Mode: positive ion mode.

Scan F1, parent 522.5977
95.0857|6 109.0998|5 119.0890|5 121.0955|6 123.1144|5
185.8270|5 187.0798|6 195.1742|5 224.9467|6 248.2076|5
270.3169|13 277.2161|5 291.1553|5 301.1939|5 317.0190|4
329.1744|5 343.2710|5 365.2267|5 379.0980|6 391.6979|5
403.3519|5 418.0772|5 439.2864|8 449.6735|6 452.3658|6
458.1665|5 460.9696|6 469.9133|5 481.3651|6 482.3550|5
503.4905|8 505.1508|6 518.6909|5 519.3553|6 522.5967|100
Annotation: Best ion formula, uncertain: C36H76N+. RT 537 s.

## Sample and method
Organism: Cyanobacteria
Acquired on: maXis
Method: maXis instrument
Data set: Cyanobacterial collection Plate31
Accession: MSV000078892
